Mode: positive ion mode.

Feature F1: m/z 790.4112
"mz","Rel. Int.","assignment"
"70.0635","9","C4H8N+"
"136.0713","6","C3H10N3O3+"
"155.0782","5",""
"229.1550","62","C11H21N2O3+"
"230.1528","11","C15H20NO+"
"233.1289","27","C13H17N2O2+"
"245.1297","5",""
"246.1302","6",""
"261.1227","26","C14H17N2O3+"
"262.1223","6","C18H16NO+"
"286.1790","27",""
"337.2255","5",""
"383.2281","100",""
"384.2289","15",""
"385.2405","6",""
"399.2023","7",""
"408.1882","7",""
"409.2101","6",""
"530.2921","13",""
"531.3135","6",""
"647.5764","6",""
"790.4158","25","precursor"
What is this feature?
[M+H]+ of C41H55N7O9; a weak lead is CCC(C)C(NC(=O)C1CCCN1C(=O)CNC(=O)C1CCCN1C(=O)C(Cc1ccccc1)NC(=O)C1CCCN1C(=O)C(N)Cc1ccc(O)cc1)C(=O)O or something close to it. Eluted at 3.1 min.
Chance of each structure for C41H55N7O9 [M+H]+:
0.66 CCC(C)C(NC(=O)C1CCCN1C(=O)CNC(=O)C1CCCN1C(=O)C(Cc1ccccc1)NC(=O)C1CCCN1C(=O)C(N)Cc1ccc(O)cc1)C(=O)O
0.03 CC(C)CC(NC(=O)C1CCCN1C(=O)CNC(=O)C1CCCN1C(=O)C(Cc1ccccc1)NC(=O)C1CCCN1C(=O)C(N)Cc1ccc(O)cc1)C(=O)O (in silico)
0.31 none of these

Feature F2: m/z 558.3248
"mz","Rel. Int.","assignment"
"171.1458","8",""
"195.1058","9",""
"197.1209","5",""
"263.1391","70","C14H19N2O3+"
"264.1391","6","C18H18NO+"
"360.1910","100",""
"361.1959","17",""
"362.1922","4","C20H28NO5+"
Best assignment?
[M+H]+ of C29H43N5O6; probably CC(C)C(N)C(=O)NC(C(=O)N1CCCC1C(=O)N1CCCC1C(=O)NC(Cc1ccccc1)C(=O)O)C(C)C or a near isomer. Eluted at 2.8 min.
Chance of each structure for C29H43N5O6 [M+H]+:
0.76 CC(C)C(N)C(=O)NC(C(=O)N1CCCC1C(=O)N1CCCC1C(=O)NC(Cc1ccccc1)C(=O)O)C(C)C
0.24 none of these

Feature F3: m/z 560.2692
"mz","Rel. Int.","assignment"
"70.0629","4",""
"120.0824","9","C8H10N+"
"141.1002","21",""
"142.1022","4",""
"169.0959","42",""
"170.1010","5",""
"217.1310","9",""
"245.1136","100","C10H17N2O5+"
"246.1167","15",""
"298.1556","4",""
"316.1647","9",""
"392.1814","10",""
Annotation?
[M+H]+ of C27H37N5O8; probably CC(N)C(=O)N1CCCC1C(=O)NC(Cc1ccccc1)C(=O)N1CCCC1C(=O)NC(CCC(=O)O)C(=O)O or a near isomer. Eluted at 2.4 min.
Chance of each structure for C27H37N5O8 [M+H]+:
0.77 CC(N)C(=O)N1CCCC1C(=O)NC(Cc1ccccc1)C(=O)N1CCCC1C(=O)NC(CCC(=O)O)C(=O)O
0.23 none of these

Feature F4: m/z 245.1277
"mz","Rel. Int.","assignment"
"97.0365","6",""
"98.0437","5",""
"103.0542","8","C8H7+"
"105.0698","22","C8H9+"
"110.0605","7","C6H8NO+"
"120.0808","23","C8H10N+"
"121.0776","8","C7H9N2+"
"125.0851","6",""
"137.0719","5","C7H9N2O+"
"143.0612","7","C9H7N2+"
"149.0852","5",""
"153.0659","7","C7H9N2O2+ (loss of C7H8)"
"154.0732","100",""
"155.0745","9",""
"159.0769","5",""
"172.1079","19",""
"173.1128","5",""
"174.1206","8",""
"183.0434","6",""
"201.0983","8",""
"217.1338","12","C13H17N2O+ (loss of CO)"
"234.1159","5",""
What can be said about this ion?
[M+H]+ of C14H16N2O2; probably cyclo(L-Phe-D-Pro), O=C1NC(Cc2ccccc2)C(=O)N2CCCC12 or a near isomer. Eluted at 2.4 min.
Chance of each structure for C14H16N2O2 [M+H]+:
0.87 cyclo(L-Phe-D-Pro), O=C1NC(Cc2ccccc2)C(=O)N2CCCC12
0.13 none of these

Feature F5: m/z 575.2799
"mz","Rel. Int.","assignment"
"70.0676","8",""
"115.0886","8",""
"120.0818","28","C8H10N+"
"129.0588","6",""
"175.0898","6",""
"198.1221","17",""
"216.0988","13","C8H14N3O4+"
"217.1307","92","C8H17N4O3+"
"218.1351","9",""
"226.1190","16","C10H16N3O3+"
"227.1218","11","C7H19N2O6+"
"230.1125","7","C9H16N3O4+"
"234.1086","15","C8H16N3O5+"
"245.1276","57","C14H17N2O2+"
"313.1463","8",""
"323.1667","10",""
"331.1627","60",""
"428.2131","100",""
"429.2187","18",""
"470.2424","6","C24H32N5O5+"
"486.2734","14","C25H36N5O5+ (loss of C2H3NO3)"
"575.2880","21","precursor"
What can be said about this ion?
[M+H]+ of C27H38N6O8; probably NC(=O)CCC(NC(=O)C1CCCN1C(=O)C1CCCN1C(=O)C(N)Cc1ccccc1)C(=O)NC(CO)C(=O)O or a near isomer. Likely class: Polypeptides. Eluted at 2.4 min.
Chance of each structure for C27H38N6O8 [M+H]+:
0.74 NC(=O)CCC(NC(=O)C1CCCN1C(=O)C1CCCN1C(=O)C(N)Cc1ccccc1)C(=O)NC(CO)C(=O)O
0.26 none of these

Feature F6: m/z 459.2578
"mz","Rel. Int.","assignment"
"70.0642","18","C4H8N+"
"169.1333","26","C9H17N2O+"
"170.1347","5",""
"195.1124","5","C10H15N2O2+"
"197.1281","13","C10H17N2O2+"
"229.1497","5",""
"263.1396","100","C14H19N2O3+"
"264.1413","13",""
"348.1893","6","C18H26N3O4+"
"360.1898","69","C19H26N3O4+ (loss of C5H9NO)"
"361.1956","17",""
What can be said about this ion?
Ion formula probably C24H35N4O5+. This scan alone may not settle the call. Eluted at 2.6 min.
Chance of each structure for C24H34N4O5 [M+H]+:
0.08 CC(C)C(N)C(=O)N1CCCC1C(=O)N1CCCC1C(=O)NC(Cc1ccccc1)C(=O)O (in silico)
0.04 CC(C)C(NC(=O)C1CCCN1)C(=O)N1CCCC1C(=O)NC(Cc1ccccc1)C(=O)O (in silico)
0.03 CC(C)C(N)C(=O)N1CCCC1C(=O)NC(Cc1ccccc1)C(=O)N1CCCC1C(=O)O (in silico)
0.85 none of these

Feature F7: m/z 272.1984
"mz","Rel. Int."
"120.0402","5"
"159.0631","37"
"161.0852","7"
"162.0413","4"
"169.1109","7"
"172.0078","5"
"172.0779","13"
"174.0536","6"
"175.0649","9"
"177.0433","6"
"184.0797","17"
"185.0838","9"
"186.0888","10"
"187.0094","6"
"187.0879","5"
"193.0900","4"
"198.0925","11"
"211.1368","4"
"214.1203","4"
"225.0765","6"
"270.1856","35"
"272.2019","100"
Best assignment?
C18H26NO+; most likely C18H25NO as [M+H]+. No structure assigned. Eluted at 3.7 min.

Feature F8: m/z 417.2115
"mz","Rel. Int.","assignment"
"70.0631","7",""
"116.0720","12","C5H10NO2+"
"120.0784","18",""
"121.0901","5",""
"127.0866","30","C6H11N2O+"
"155.0806","100","C7H11N2O2+"
"156.0852","9",""
"216.1231","14","C10H18NO4+"
"217.1319","11",""
"245.1273","8",""
"263.1338","10","C9H19N4O5+"
"289.0180","6",""
"302.1436","4",""
Identity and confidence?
C21H29N4O5+; most likely C21H28N4O5 as [M+H]+. No structure assigned. This scan alone may not settle the call. Eluted at 2.5 min.
Chance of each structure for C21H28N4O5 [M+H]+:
0.08 NC(Cc1ccccc1)C(=O)N1CCCC1C(=O)NCC(=O)N1CCCC1C(=O)O
0.04 O=C(CNC(=O)C1CCCN1)NC(Cc1ccccc1)C(=O)N1CCCC1C(=O)O (in silico)
0.03 NCC(=O)N1CCCC1C(=O)NC(Cc1ccccc1)C(=O)N1CCCC1C(=O)O (in silico)
0.85 none of these

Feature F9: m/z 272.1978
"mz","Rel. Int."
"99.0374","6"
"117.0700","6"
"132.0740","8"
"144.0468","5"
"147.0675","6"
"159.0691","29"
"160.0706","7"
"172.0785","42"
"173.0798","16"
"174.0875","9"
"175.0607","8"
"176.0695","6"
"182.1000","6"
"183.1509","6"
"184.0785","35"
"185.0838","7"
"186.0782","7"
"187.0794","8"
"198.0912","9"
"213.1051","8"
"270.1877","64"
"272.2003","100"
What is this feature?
C18H26NO+; most likely C18H25NO as [M+H]+. No structure assigned. Eluted at 3.6 min.

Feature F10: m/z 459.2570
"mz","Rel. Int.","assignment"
"70.0653","13","C4H8N+"
"110.0742","10",""
"122.0529","9",""
"169.1292","27",""
"193.0901","9",""
"195.1193","9",""
"197.1297","28","C10H17N2O2+"
"198.1000","8",""
"201.1078","7",""
"213.1177","15","C5H17N4O5+"
"219.1584","8",""
"229.1461","19",""
"237.1300","8","C17H17O+"
"245.1273","13",""
"246.1331","7","C11H20NO5+"
"263.1363","100",""
"264.1387","20",""
"272.1711","9",""
"326.2180","8",""
"348.1772","7","C19H26NO5+"
"360.1919","63","C19H26N3O4+ (loss of C5H9NO)"
"361.1895","12",""
Identity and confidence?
Ion formula probably C24H35N4O5+. This scan alone may not settle the call. Eluted at 2.5 min.
Chance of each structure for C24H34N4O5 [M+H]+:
0.07 CC(C)C(N)C(=O)N1CCCC1C(=O)N1CCCC1C(=O)NC(Cc1ccccc1)C(=O)O (in silico)
0.03 CC(C)C(NC(=O)C1CCCN1)C(=O)N1CCCC1C(=O)NC(Cc1ccccc1)C(=O)O (in silico)
0.90 none of these

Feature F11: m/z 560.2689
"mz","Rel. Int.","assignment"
"120.0811","9","C8H10N+"
"141.1004","23",""
"169.0955","39",""
"217.1329","10","C13H17N2O+"
"245.1129","100","C10H17N2O5+"
"246.1159","9",""
"247.1076","7","C13H15N2O3+"
"298.1555","8",""
"316.1682","16",""
"392.1765","12","C14H26N5O8+"
What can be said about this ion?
[M+H]+ of C27H37N5O8; probably CC(N)C(=O)N1CCCC1C(=O)NC(Cc1ccccc1)C(=O)N1CCCC1C(=O)NC(CCC(=O)O)C(=O)O or a near isomer. Eluted at 2.4 min.
Chance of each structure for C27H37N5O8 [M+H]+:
0.75 CC(N)C(=O)N1CCCC1C(=O)NC(Cc1ccccc1)C(=O)N1CCCC1C(=O)NC(CCC(=O)O)C(=O)O
0.25 none of these

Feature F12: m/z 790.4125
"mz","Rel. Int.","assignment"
"120.0851","7",""
"136.0776","7",""
"155.0800","27",""
"217.1333","12","C13H17N2O+"
"229.1557","95","C11H21N2O3+"
"230.1570","12",""
"233.1296","30","C13H17N2O2+"
"234.1328","5",""
"240.1628","5",""
"245.1287","12","C14H17N2O2+"
"261.1258","37",""
"286.1775","35",""
"337.2275","5","C22H29N2O+"
"366.2303","5",""
"383.2287","100",""
"384.2259","22",""
"390.1790","15",""
"408.1931","11",""
"505.2472","9",""
"530.2963","19",""
"627.3420","7",""
"790.4199","19","precursor"
Which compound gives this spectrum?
[M+H]+ of C41H55N7O9; probably CCC(C)C(NC(=O)C1CCCN1C(=O)CNC(=O)C1CCCN1C(=O)C(Cc1ccccc1)NC(=O)C1CCCN1C(=O)C(N)Cc1ccc(O)cc1)C(=O)O or a near isomer. Eluted at 3.1 min.
Chance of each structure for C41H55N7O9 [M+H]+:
0.71 CCC(C)C(NC(=O)C1CCCN1C(=O)CNC(=O)C1CCCN1C(=O)C(Cc1ccccc1)NC(=O)C1CCCN1C(=O)C(N)Cc1ccc(O)cc1)C(=O)O
0.29 none of these

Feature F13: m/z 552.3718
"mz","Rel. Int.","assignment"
"84.0830","6",""
"110.0742","5",""
"166.1238","5","C10H16NO+"
"183.1465","19",""
"211.1442","53","C11H19N2O2+"
"212.1479","6",""
"215.1299","5",""
"229.1530","100","C11H21N2O3+"
"230.0973","6","C17H12N+"
"238.1127","5","C6H16N5O5+"
"255.0865","6",""
"255.1679","5",""
"256.1711","5","C17H22NO+"
"280.2006","9",""
"301.3265","5",""
"324.2195","16","C18H30NO4+"
"352.1453","6",""
"370.9909","5",""
"373.7215","7",""
"430.1313","7",""
"439.2973","6","C27H39N2O3+"
"480.4768","6",""
Identity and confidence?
C28H50N5O6+; most likely C28H49N5O6 as [M+H]+. No structure assigned. This scan alone may not settle the call. Eluted at 3.1 min.
Chance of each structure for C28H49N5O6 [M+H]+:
0.11 CCC(C)C(N)C(=O)N1CCCC1C(=O)NC(C(=O)N1CCCC1C(=O)NC(C(=O)O)C(C)CC)C(C)CC (in silico)
0.04 CC(C)CC(N)C(=O)N1CCCC1C(=O)NC(CC(C)C)C(=O)N1CCCC1C(=O)NC(CC(C)C)C(=O)O
0.85 none of these

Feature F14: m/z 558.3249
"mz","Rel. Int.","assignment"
"171.1495","7","C9H19N2O+"
"195.1187","7","C15H15+"
"199.1436","5","C10H19N2O2+"
"263.1395","56","C14H19N2O3+"
"264.1433","5",""
"360.1935","100","C19H26N3O4+"
"361.1946","18",""
Which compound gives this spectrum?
[M+H]+ of C29H43N5O6; probably CC(C)C(N)C(=O)NC(C(=O)N1CCCC1C(=O)N1CCCC1C(=O)NC(Cc1ccccc1)C(=O)O)C(C)C or a near isomer. Eluted at 2.8 min.
Chance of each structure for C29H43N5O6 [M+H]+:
0.76 CC(C)C(N)C(=O)NC(C(=O)N1CCCC1C(=O)N1CCCC1C(=O)NC(Cc1ccccc1)C(=O)O)C(C)C
0.24 none of these

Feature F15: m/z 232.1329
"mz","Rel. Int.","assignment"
"116.0514","7",""
"130.0672","14",""
"144.0391","9",""
"145.0430","10",""
"146.0580","5",""
"147.0587","14",""
"148.0678","8",""
"158.0538","6",""
"159.0673","100",""
"160.0690","23",""
"162.0546","38","C9H8NO2+ (loss of C5H10)"
"163.0615","7",""
"175.0632","60",""
"176.0672","15",""
"185.0795","9",""
"186.0909","46","C12H12NO+ (loss of C2H6O)"
"188.0829","8",""
"190.0856","9","C11H12NO2+ (loss of C3H6)"
"204.0654","10",""
"232.1345","99","precursor"
Annotation?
C14H18NO2+; most likely C14H17NO2 as [M+H]+. No structure assigned. Eluted at 3.5 min.
Chance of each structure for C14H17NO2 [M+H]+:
0.35 1-hydroxy-2-pentylquinolin-4-one, CCCCCc1cc(=O)c2ccccc2n1O
0.65 none of these

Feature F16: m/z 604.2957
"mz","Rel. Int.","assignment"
"70.0631","17",""
"116.0700","12","C5H10NO2+"
"136.0744","46",""
"169.1327","49","C9H17N2O+"
"197.1286","42","C10H17N2O2+"
"201.1217","8",""
"227.1033","71","C10H15N2O4+"
"233.1283","64","C13H17N2O2+"
"245.1129","15","C10H17N2O5+"
"261.1250","100",""
"262.1276","19",""
"298.1814","9","C19H24NO2+"
"326.1723","86",""
"327.1704","13",""
"342.1837","16",""
"360.1885","43",""
"361.2001","11",""
"441.2347","20",""
"461.2434","16",""
"489.2349","58","C24H33N4O7+"
"490.2366","14",""
"604.2972","17","precursor"
Annotation?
[M+H]+ of C29H41N5O9; probably beta-casochemotide-1, CC(C)C(NC(=O)C1CCCN1C(=O)C(N)Cc1ccc(O)cc1)C(=O)NC(CCC(=O)O)C(=O)N1CCCC1C(=O)O or a near isomer. Eluted at 2.4 min.
Chance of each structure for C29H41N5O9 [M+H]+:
0.74 beta-casochemotide-1, CC(C)C(NC(=O)C1CCCN1C(=O)C(N)Cc1ccc(O)cc1)C(=O)NC(CCC(=O)O)C(=O)N1CCCC1C(=O)O
0.26 none of these

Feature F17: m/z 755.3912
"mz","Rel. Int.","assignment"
"70.0637","15","C4H8N+"
"139.0872","9","C7H11N2O+"
"168.0768","12","C7H10N3O2+"
"184.1063","20",""
"195.0777","16","C9H11N2O3+"
"211.1465","9",""
"212.1054","77",""
"213.1027","12","C13H13N2O+"
"229.1515","96",""
"289.1160","9",""
"298.1707","9","C9H24N5O6+"
"309.1477","15",""
"316.1434","13",""
"329.1956","9",""
"343.1959","18",""
"385.0446","10",""
"413.2086","12",""
"440.2489","100",""
"441.2456","18",""
"553.3364","11",""
"629.3305","12",""
"718.8113","9",""
Which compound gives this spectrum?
C33H55N8O12+; most likely C33H54N8O12 as [M+H]+. No structure assigned. This scan alone may not settle the call. Eluted at 2.7 min.

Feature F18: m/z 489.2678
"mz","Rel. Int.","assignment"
"70.0640","7","C4H8N+"
"86.0950","6","C5H12N+"
"98.0568","8",""
"116.0695","18","C5H10NO2+"
"120.0775","5","C3H10N3O2+"
"136.0750","53","C8H10NO+"
"183.1486","64","C10H19N2O+"
"184.1468","5",""
"211.1452","100","C11H19N2O2+"
"212.1424","7","C15H18N+"
"233.1277","91","C13H17N2O2+"
"234.1313","12",""
"245.1293","30","C14H17N2O2+"
"246.1316","7",""
"261.1240","75","C14H17N2O3+"
"262.1149","10",""
"263.1394","5","C14H19N2O3+"
"279.1338","29","C14H19N2O4+"
"280.1349","8",""
"374.2053","19","C20H28N3O4+"
"376.1876","15",""
"489.2701","5","precursor"
Annotation?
[M+H]+ of C25H36N4O6; a weak lead is CC(C)CC(N)C(=O)N1CCCC1C(=O)NC(Cc1ccc(O)cc1)C(=O)N1CCCC1C(=O)O or something close to it. Eluted at 2.5 min.
Chance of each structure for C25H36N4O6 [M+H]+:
0.34 CC(C)CC(N)C(=O)N1CCCC1C(=O)NC(Cc1ccc(O)cc1)C(=O)N1CCCC1C(=O)O
0.06 CCC(C)C(N)C(=O)N1CCCC1C(=O)NC(Cc1ccc(O)cc1)C(=O)N1CCCC1C(=O)O (in silico)
0.60 none of these

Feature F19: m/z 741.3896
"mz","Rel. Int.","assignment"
"155.0773","50",""
"183.1471","43",""
"212.1057","17","C14H14NO+"
"213.0915","23","C14H13O2+"
"217.1300","39","C8H17N4O3+"
"230.1137","96",""
"231.1159","17",""
"240.1721","24",""
"245.1256","20",""
"252.1334","42","C12H18N3O3+"
"302.1519","19",""
"337.2260","42",""
"365.2187","62",""
"366.2167","19",""
"440.2393","23",""
"484.2874","81",""
"485.3074","16",""
"497.2786","23",""
"512.2861","100",""
"513.3057","16",""
"514.2849","17",""
"741.3959","77","precursor"
Annotation?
[M+H]+ of C36H52N8O9; a weak lead is CCC(C)C(NC(=O)C1CCCN1C(=O)CNC(=O)C1CCCN1C(=O)C(N)Cc1ccccc1)C(=O)N1CCCC1C(=O)NC(CC(N)=O)C(=O)O or something close to it. Eluted at 2.6 min.
Chance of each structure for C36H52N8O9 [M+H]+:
0.66 CCC(C)C(NC(=O)C1CCCN1C(=O)CNC(=O)C1CCCN1C(=O)C(N)Cc1ccccc1)C(=O)N1CCCC1C(=O)NC(CC(N)=O)C(=O)O
0.34 none of these

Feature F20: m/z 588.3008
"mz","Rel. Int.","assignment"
"120.0779","10",""
"130.0451","11",""
"199.1046","38","C4H15N4O5+"
"200.1052","13",""
"217.1306","36","C8H17N4O3+"
"227.0979","45","C5H15N4O6+"
"228.1057","21","C7H18NO7+"
"229.1482","37",""
"235.1441","11","C13H19N2O2+"
"243.1050","14",""
"244.1494","11",""
"245.1291","13","C14H17N2O2+"
"245.2165","9",""
"248.2101","9",""
"263.1400","35",""
"278.1656","10","C18H20N3+"
"306.1469","11",""
"316.1534","9",""
"326.1765","26","C20H24NO3+"
"344.1794","100",""
"413.1551","11",""
"491.2402","11","C25H35N2O8+ (loss of C4H7N3)"
Best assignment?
Ion formula probably C29H42N5O8+. Eluted at 2.8 min.
Chance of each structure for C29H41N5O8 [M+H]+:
0.11 CC(C)C(NC(=O)C(CCC(=O)O)NC(=O)C1CCCN1C(=O)C1CCCN1C(=O)C(N)Cc1ccccc1)C(=O)O (in silico)
0.89 none of these

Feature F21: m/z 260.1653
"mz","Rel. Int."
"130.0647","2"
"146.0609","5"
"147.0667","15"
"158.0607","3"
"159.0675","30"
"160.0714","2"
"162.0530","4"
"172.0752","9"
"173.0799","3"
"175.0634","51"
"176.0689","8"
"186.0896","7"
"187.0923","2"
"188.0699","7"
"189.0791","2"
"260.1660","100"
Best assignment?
Likely calcium adduct ion: CaC15H26N+. Eluted at 3.8 min.

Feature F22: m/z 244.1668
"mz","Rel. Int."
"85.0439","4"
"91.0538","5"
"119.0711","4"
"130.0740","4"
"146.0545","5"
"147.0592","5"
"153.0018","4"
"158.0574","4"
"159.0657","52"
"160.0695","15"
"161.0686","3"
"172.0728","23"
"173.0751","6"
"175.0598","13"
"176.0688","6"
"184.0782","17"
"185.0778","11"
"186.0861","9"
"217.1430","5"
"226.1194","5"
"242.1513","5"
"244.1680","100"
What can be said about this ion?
Ion formula C16H22NO+; adduct and structure open. Much of the strong signal is not assigned to this ion. Eluted at 3.7 min.

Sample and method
Source: Pseudomonas aeruginosa
Mass spectrometer: microTOF LC
Genotype: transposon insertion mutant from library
Strain: PA14
Extract: ethyl acetate/methanol
Data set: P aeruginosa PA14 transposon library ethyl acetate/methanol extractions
